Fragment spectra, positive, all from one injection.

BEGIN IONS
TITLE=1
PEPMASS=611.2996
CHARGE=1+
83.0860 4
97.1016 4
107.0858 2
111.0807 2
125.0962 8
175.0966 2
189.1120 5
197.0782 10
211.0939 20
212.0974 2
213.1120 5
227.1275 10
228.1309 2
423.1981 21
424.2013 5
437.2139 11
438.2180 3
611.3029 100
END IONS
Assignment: Fragments with one fitting formula: 111.0807 C7H11O+, 107.0858 C8H11+, 97.1016 C7H13+, 83.0860 C6H11+. Retention time: 284 s.

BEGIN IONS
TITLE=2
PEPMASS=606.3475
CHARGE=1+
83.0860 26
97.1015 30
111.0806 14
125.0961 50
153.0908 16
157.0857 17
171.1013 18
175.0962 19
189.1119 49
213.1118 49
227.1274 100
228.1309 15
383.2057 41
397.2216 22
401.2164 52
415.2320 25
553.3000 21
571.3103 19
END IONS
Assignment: Best ion formula, uncertain: C29H52NO12+. Retention time: 286 s.
Peak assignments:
83.0860 C6H11+
97.1015 C7H13+
111.0806 C7H11O+
153.0908 C9H13O2+
157.0857 C8H13O3+
171.1013 C9H15O3+
175.0962 C8H15O4+
189.1119 C9H17O4+
213.1118 C11H17O4+
227.1274 C12H19O4+
383.2057 C20H31O7+
397.2216 C21H33O7+
401.2164 C20H33O8+
415.2320 C21H35O8+ loss of C8H17NO4
553.3000 C29H45O10+ loss of 2 H2O + NH3
571.3103 C29H47O11+ loss of H2O + NH3

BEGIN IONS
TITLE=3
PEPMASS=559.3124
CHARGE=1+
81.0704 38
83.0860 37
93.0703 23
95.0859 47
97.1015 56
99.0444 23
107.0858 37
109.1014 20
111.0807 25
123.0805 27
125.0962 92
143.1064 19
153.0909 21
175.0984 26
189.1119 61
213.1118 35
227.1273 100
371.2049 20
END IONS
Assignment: Fragments with one fitting formula: 111.0807 C7H11O+, 109.1014 C8H13+, 107.0858 C8H11+, 99.0444 C5H7O2+, 97.1015 C7H13+, 95.0859 C7H11+, 93.0703 C7H9+, 83.0860 C6H11+, 81.0704 C6H9+. Ranked ion formulas (unconfirmed): C28H47O11+ (score 0.18, explains 88%); C29H43N4O7+ (score 0.09, explains 97%). Retention time: 287 s.

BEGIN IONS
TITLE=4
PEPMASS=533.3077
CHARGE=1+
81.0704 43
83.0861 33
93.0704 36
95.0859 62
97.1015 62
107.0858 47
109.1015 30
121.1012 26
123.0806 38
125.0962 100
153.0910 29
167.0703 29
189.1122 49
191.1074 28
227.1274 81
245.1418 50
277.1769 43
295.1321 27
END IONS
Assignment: Fragments with one fitting formula: 109.1015 C8H13+, 107.0858 C8H11+, 97.1015 C7H13+, 95.0859 C7H11+, 93.0704 C7H9+, 83.0861 C6H11+, 81.0704 C6H9+. Ranked ion formulas (unconfirmed): C26H49N2O5S2+ (score 0.28, explains 100%); C25H45N2O10+ (score 0.10, explains 96%). Retention time: 288 s.

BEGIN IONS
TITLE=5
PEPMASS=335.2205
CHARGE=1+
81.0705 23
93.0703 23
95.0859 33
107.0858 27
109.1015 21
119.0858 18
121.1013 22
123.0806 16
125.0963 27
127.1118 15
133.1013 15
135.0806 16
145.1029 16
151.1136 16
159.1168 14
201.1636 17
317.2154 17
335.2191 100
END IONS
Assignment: Best ion formula, uncertain: C18H32NaO4+. Retention time: 288 s.
Peak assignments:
81.0705 C6H9+
93.0703 C7H9+
95.0859 C7H11+
107.0858 C8H11+
109.1015 C8H13+
119.0858 C9H11+
127.1118 C8H15O+
133.1013 C10H13+
159.1168 C12H15+ loss of C6H17NaO4
201.1636 C15H21+ loss of C3H11NaO4
335.2191 C18H32NaO4+ (precursor)

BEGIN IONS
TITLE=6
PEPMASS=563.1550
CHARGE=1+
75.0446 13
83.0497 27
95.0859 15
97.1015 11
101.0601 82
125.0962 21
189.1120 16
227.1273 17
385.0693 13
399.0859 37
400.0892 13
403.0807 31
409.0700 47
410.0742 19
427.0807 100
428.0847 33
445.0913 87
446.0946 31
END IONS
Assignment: Ion C30H27O11+, likely [M+H]+ of C30H26O11; structure open. Retention time: 289 s.
Peak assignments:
75.0446 C3H7O2+
83.0497 C5H7O+
95.0859 C7H11+
97.1015 C7H13+
101.0601 C5H9O2+
399.0859 C24H15O6+ loss of C6H12O5
403.0807 C23H15O7+ loss of C7H12O4
427.0807 C25H15O7+ loss of C5H12O4
445.0913 C25H17O8+ loss of C5H10O3

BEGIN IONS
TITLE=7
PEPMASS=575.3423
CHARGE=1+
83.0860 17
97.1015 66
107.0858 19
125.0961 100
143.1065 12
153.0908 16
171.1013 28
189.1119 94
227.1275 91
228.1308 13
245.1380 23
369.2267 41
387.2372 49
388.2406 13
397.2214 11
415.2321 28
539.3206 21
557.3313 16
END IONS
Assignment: Best ion formula, uncertain: C29H51O11+. Retention time: 289 s.
Peak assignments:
83.0860 C6H11+
97.1015 C7H13+
107.0858 C8H11+
143.1065 C8H15O2+
153.0908 C9H13O2+
171.1013 C9H15O3+
189.1119 C9H17O4+
227.1275 C12H19O4+
245.1380 C12H21O5+
369.2267 C20H33O6+
387.2372 C20H35O7+ loss of C9H16O4
397.2214 C21H33O7+ loss of C8H18O4
415.2321 C21H35O8+ loss of C8H16O3
539.3206 C29H47O9+ loss of 2 H2O
557.3313 C29H49O10+ loss of H2O

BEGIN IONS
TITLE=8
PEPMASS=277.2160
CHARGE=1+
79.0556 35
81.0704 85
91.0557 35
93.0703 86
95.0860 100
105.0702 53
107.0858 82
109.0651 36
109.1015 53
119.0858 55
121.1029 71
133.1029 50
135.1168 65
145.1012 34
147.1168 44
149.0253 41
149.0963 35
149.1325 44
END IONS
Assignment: Ranked ion formulas (unconfirmed): C18H29O2+ (score 0.88, explains 73%). Under C18H29O2+: fragment formulas: 149.1325 C11H17+, 149.0963 C10H13O+, 147.1168 C11H15+, 145.1012 C11H13+, 135.1168 C10H15+, 119.0858 C9H11+, 109.1015 C8H13+, 109.0651 C7H9O+, 107.0858 C8H11+, 105.0702 C8H9+, 95.0860 C7H11+, 93.0703 C7H9+, 81.0704 C6H9+. Retention time: 291 s.

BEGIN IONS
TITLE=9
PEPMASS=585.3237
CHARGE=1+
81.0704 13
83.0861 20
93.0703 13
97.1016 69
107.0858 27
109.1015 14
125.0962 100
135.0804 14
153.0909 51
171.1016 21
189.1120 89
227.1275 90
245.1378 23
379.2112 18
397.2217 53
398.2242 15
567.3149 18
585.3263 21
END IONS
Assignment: Best ion formula, uncertain: C30H49O11+. Retention time: 292 s.
Peak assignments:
81.0704 C6H9+
83.0861 C6H11+
93.0703 C7H9+
97.1016 C7H13+
107.0858 C8H11+
109.1015 C8H13+
153.0909 C9H13O2+
171.1016 C9H15O3+
189.1120 C9H17O4+
227.1275 C12H19O4+
245.1378 C12H21O5+
379.2112 C21H31O6+
397.2217 C21H33O7+ loss of C9H16O4
585.3263 C30H49O11+ (precursor)

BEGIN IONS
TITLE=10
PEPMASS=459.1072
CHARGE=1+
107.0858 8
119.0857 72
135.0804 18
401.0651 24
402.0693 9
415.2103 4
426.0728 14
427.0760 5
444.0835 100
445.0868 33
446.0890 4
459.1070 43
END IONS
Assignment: Fragments with one fitting formula: 119.0857 C9H11+, 107.0858 C8H11+. Retention time: 292 s.

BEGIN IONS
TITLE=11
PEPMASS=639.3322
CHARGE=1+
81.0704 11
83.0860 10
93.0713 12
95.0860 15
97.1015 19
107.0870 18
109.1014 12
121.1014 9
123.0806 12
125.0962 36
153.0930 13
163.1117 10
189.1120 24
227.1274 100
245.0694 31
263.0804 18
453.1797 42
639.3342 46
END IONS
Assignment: Fragments with one fitting formula: 163.1117 C11H15O+, 109.1014 C8H13+, 97.1015 C7H13+, 95.0860 C7H11+, 83.0860 C6H11+, 81.0704 C6H9+. Retention time: 293 s.

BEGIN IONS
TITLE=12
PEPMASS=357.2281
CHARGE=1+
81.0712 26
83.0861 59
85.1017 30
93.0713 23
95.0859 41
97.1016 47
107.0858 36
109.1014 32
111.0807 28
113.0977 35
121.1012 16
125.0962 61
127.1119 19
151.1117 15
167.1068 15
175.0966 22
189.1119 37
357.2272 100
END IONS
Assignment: Fragments with one fitting formula: 151.1117 C10H15O+, 127.1119 C8H15O+, 111.0807 C7H11O+, 109.1014 C8H13+, 107.0858 C8H11+, 97.1016 C7H13+, 95.0859 C7H11+, 85.1017 C6H13+, 83.0861 C6H11+. Ranked ion formulas (unconfirmed): C19H33O6+ (score 0.13, explains 81%); C20H29N4O2+ (score 0.11, explains 71%). Retention time: 293 s.

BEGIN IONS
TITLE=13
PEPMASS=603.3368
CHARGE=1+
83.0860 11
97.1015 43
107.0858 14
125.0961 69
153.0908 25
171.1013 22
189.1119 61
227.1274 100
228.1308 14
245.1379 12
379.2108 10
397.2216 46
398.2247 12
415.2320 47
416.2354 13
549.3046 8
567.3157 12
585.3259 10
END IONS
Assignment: Best ion formula, uncertain: C30H51O12+. Retention time: 293 s.
Peak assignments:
83.0860 C6H11+
97.1015 C7H13+
107.0858 C8H11+
153.0908 C9H13O2+
171.1013 C9H15O3+
189.1119 C9H17O4+
227.1274 C12H19O4+
245.1379 C12H21O5+
379.2108 C21H31O6+
397.2216 C21H33O7+
415.2320 C21H35O8+ loss of C9H16O4
549.3046 C30H45O9+ loss of 3 H2O
567.3157 C30H47O10+ loss of 2 H2O
585.3259 C30H49O11+ loss of H2O

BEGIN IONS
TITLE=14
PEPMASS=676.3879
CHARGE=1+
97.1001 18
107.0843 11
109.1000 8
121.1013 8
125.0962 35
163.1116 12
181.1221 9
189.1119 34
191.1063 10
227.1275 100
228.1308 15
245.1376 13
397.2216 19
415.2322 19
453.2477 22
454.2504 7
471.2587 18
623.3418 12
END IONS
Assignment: Fragments with one fitting formula: 163.1116 C11H15O+. Retention time: 294 s.

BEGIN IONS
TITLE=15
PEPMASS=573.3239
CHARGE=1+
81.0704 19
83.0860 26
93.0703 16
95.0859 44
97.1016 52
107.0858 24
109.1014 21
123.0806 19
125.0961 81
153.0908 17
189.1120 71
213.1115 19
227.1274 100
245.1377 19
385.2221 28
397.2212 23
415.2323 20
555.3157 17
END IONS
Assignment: Best ion formula, uncertain: C29H49O11+. Another ion of the same compound would help confirm this. Retention time: 295 s.
Peak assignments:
81.0704 C6H9+
83.0860 C6H11+
93.0703 C7H9+
95.0859 C7H11+
97.1016 C7H13+
107.0858 C8H11+
109.1014 C8H13+
153.0908 C9H13O2+
189.1120 C9H17O4+
213.1115 C11H17O4+
227.1274 C12H19O4+
385.2221 C20H33O7+ loss of C9H16O4
397.2212 C21H33O7+ loss of C8H16O4
415.2323 C21H35O8+ loss of C8H14O3
555.3157 C29H47O10+ loss of H2O

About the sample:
Listed for the study as a whole: Homo sapiens, environmental samples
MS platform: Orbitrap (Q-Exactive)
Study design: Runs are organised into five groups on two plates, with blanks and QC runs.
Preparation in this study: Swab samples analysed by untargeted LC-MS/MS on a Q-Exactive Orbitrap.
This injection: material: swab
